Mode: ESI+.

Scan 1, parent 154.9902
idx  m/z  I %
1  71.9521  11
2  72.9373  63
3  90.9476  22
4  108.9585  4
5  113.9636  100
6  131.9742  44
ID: Reads as inorganic or metal-containing ion. Confidence 0.80. Observed at 3.8 min.

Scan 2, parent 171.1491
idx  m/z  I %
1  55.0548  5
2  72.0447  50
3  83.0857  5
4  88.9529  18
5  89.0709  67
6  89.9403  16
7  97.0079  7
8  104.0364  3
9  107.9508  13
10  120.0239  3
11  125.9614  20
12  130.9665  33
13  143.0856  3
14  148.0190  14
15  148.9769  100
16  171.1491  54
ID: Best ion formula, uncertain: C9H19N2O+. Some main peaks are unassigned, so the spectrum may be mixed. Observed at 3.8 min.

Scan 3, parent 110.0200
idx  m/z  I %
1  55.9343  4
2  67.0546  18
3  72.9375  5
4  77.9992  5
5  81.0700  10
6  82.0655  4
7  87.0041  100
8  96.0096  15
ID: Probably not a sample metabolite as such: magnesium adduct ion, MgC2H4N3O+. This scan alone may not settle the call. Confidence 0.90. Observed at 3.9 min.

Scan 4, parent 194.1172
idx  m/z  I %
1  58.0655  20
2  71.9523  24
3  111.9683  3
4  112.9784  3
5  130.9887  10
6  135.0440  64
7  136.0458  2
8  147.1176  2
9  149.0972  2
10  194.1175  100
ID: Likely formula C11H16NO2 ([M]+, ion C11H16NO2+). Confidence 0.81. Observed at 4.1 min.
Ranked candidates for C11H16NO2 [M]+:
(4-carboxyphenyl)methyl-trimethylazanium, C[N+](C)(C)Cc1ccc(C(=O)O)cc1 48%
(3-carboxyphenyl)methyl-trimethylazanium, C[N+](C)(C)Cc1cccc(C(=O)O)c1 3%
something else 49%

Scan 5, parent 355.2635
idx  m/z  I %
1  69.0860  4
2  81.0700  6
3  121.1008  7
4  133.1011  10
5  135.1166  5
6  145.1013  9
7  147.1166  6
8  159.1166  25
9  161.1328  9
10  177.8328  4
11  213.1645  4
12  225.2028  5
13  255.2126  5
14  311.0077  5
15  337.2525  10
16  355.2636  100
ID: Best ion formula, uncertain: C24H35O2+. Confidence 0.85. Observed at 4.1 min.

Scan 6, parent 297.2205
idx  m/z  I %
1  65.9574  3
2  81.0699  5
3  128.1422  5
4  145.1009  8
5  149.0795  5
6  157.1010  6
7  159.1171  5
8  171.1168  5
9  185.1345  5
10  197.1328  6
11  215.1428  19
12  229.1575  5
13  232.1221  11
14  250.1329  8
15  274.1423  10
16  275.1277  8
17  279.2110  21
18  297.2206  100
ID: Best ion formula, uncertain: C21H29O+. Confidence 0.77. Observed at 4.2 min.

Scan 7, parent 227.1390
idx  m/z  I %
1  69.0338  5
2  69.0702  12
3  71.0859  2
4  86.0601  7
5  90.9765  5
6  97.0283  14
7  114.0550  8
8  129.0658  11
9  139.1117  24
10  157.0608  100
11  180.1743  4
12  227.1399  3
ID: Likely pentobarbital, CCCC(C)C1(CC)C(=O)NC(=O)NC1=O (C11H18N2O3, [M+H]+). Confidence 0.83. Observed at 4.3 min.
Ranked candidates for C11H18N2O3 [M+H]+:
pentobarbital, CCCC(C)C1(CC)C(=O)NC(=O)NC1=O 83%
5-ethyl-5-pentan-3-yl-1,3-diazinane-2,4,6-trione, CCC(CC)C1(CC)C(=O)NC(=O)NC1=O 4%
Amobarbital, CCC1(CCC(C)C)C(=O)N=C(O)NC1=O 3%
something else 10%

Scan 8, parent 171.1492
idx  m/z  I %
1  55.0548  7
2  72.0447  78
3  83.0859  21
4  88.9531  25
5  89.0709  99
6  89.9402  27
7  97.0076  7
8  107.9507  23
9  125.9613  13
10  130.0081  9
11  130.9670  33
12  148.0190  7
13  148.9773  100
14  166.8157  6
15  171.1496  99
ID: Best ion formula, uncertain: C9H19N2O+. Observed at 4.3 min.

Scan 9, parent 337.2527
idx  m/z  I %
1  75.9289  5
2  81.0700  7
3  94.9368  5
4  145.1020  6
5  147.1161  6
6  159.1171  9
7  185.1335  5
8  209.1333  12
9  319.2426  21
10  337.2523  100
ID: Ion formula C24H33O+; adduct and structure open. This scan alone may not settle the call. Confidence 0.94. Observed at 4.4 min.
Ranked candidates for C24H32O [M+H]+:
C=C1C=C2C(C)=CC3C4CCC(C(C)=O)C4(C)CCC3C2(C)C2CC12 9%
CC12CCC(C3=CC=CC3)=CC1=CCC1C2CCC2(C)C(O)CCC12 6%
something else 85%

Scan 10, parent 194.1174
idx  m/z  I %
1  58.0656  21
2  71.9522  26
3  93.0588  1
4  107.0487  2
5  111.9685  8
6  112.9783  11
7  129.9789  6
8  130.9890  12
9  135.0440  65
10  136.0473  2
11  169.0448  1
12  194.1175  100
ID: Likely formula C11H16NO2 ([M]+, ion C11H16NO2+). Confidence 0.81. Observed at 4.5 min.
Ranked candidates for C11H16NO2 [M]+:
(4-carboxyphenyl)methyl-trimethylazanium, C[N+](C)(C)Cc1ccc(C(=O)O)cc1 48%
(3-carboxyphenyl)methyl-trimethylazanium, C[N+](C)(C)Cc1cccc(C(=O)O)c1 3%
something else 49%

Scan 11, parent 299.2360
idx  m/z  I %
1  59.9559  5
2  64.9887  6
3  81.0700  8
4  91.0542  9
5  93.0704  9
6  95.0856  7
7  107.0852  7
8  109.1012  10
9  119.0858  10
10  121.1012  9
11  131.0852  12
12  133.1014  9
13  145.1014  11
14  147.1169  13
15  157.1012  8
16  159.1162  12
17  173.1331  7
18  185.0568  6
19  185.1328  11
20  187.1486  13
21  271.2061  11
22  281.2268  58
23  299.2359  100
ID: Ion formula C21H31O+; adduct and structure open. This scan alone may not settle the call. Confidence 0.91. Observed at 4.6 min.

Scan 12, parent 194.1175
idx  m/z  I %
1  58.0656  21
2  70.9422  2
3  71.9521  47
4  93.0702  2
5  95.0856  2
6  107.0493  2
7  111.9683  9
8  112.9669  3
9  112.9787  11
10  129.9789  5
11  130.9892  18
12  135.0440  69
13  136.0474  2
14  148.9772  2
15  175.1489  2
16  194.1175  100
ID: Likely formula C11H16NO2 ([M]+, ion C11H16NO2+). Confidence 0.81. Observed at 4.6 min.
Ranked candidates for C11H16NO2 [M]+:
(4-carboxyphenyl)methyl-trimethylazanium, C[N+](C)(C)Cc1ccc(C(=O)O)cc1 48%
(3-carboxyphenyl)methyl-trimethylazanium, C[N+](C)(C)Cc1cccc(C(=O)O)c1 3%
something else 49%

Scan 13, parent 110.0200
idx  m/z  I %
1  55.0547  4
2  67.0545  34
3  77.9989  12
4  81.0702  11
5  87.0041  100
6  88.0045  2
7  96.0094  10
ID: No annotation. Observed at 4.7 min.

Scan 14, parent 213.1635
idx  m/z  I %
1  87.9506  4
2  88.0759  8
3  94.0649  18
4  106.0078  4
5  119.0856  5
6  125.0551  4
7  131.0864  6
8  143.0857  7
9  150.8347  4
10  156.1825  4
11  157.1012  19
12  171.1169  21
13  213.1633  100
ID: Best ion formula, uncertain: C16H21+. Confidence 0.90. Observed at 4.7 min.

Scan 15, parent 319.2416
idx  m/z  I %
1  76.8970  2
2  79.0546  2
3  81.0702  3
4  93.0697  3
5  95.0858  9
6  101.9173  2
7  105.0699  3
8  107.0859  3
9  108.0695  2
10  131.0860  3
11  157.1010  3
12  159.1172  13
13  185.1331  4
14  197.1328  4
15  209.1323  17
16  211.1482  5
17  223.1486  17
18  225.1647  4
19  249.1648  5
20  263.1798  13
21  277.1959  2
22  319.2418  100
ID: Best ion formula, uncertain: C24H31+. Confidence 0.77. Observed at 4.7 min.

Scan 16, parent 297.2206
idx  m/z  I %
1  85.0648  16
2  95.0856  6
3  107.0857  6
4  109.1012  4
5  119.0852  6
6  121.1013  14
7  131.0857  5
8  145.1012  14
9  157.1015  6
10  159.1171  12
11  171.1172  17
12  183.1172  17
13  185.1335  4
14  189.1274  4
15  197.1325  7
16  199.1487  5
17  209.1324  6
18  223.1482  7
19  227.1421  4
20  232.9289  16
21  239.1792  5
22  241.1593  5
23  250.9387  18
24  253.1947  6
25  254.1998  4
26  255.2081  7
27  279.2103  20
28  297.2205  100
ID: Best ion formula, uncertain: C21H29O+. Confidence 0.65. Observed at 4.8 min.
Ranked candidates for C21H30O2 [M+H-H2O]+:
7-Dehydropregnenolone, CC(=O)C1CCC2C3=CC=C4CC(O)CCC4(C)C3CCC12C 10%
CC(=O)C1CCC2C3=CC=C4CCCCC4(C)C3C(O)CC12C 5%
something else 85%

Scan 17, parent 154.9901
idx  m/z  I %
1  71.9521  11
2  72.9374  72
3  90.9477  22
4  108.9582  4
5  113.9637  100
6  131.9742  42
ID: Reads as inorganic or metal-containing ion. Confidence 0.80. Observed at 4.8 min.

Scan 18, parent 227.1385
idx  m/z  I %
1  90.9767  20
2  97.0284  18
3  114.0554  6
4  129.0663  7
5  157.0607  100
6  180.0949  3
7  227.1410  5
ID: Likely pentobarbital, CCCC(C)C1(CC)C(=O)NC(=O)NC1=O (C11H18N2O3, [M+H]+). Confidence 0.75. Observed at 4.8 min.
Ranked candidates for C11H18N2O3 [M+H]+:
pentobarbital, CCCC(C)C1(CC)C(=O)NC(=O)NC1=O 75%
5-ethyl-5-pentan-3-yl-1,3-diazinane-2,4,6-trione, CCC(CC)C1(CC)C(=O)NC(=O)NC1=O 5%
something else 20%

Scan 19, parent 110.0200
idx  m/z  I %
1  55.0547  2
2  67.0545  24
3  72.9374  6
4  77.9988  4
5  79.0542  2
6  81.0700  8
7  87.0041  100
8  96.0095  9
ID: Probably not a sample metabolite as such: magnesium adduct ion, MgC2H4N3O+. This scan alone may not settle the call. Confidence 0.90. Observed at 4.9 min.

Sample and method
Species: Rattus
Instrument: Q Exactive
Study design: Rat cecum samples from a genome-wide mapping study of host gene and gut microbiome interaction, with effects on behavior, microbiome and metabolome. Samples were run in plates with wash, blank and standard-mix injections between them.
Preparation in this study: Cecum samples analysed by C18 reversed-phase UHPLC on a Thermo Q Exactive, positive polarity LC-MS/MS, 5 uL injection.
Material: cecum
Method: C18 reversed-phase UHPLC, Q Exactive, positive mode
Project: SEED - Rat Cecum
